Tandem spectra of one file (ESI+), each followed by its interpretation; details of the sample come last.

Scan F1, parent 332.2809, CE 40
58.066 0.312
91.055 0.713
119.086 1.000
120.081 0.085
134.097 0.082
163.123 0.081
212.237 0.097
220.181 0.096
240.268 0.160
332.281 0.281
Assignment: Best ion formula, uncertain: C18H38NO4+. This spectrum alone may not be enough to confirm it. (p = 0.66) The spectrum may be mixed. tR 18.6 min.
Peak formulas, by exact mass: 58.066: C3H8N+; 91.055: C7H7+; 119.086: C9H11+; 332.281: C18H38NO4+ (precursor)
Ranked candidates for C18H37NO4 [M+H]+: 10% OCC(O)CCCCCCCCCCC1CCC(O)C(CO)N1; 90% none of these

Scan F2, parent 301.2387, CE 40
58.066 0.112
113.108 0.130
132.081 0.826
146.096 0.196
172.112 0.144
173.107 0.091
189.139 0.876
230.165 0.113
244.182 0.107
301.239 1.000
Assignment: Fragments with one fitting formula: 132.081 C9H10N+, 113.108 C6H13N2+, 58.066 C3H8N+. tR 18.6 min.

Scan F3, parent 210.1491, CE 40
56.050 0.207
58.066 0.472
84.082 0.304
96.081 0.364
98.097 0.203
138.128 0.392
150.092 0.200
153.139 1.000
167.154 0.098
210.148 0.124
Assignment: Best ion formula, uncertain: C12H20NO2+. This spectrum alone may not be enough to confirm it. (p = 0.76) The spectrum may be mixed. tR 18.6 min.
Peak formulas, by exact mass: 56.050: C3H6N+; 58.066: C3H8N+; 84.082: C5H10N+; 96.081: C6H10N+; 98.097: C6H12N+; 138.128: C9H16N+; 150.092: C9H12NO+; 210.148: C12H20NO2+ (precursor)

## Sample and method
Species: Mus musculus
MS platform: Thermo Q Exactive Plus Orbitrap
Treatment: transverse aortic constriction
Method: positive ion mode, reversed phase C18
Material: heart
Time: 8 weeks post-surgery
Genotype: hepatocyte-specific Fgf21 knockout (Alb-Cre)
Run details: surgery: TAC
Dataset: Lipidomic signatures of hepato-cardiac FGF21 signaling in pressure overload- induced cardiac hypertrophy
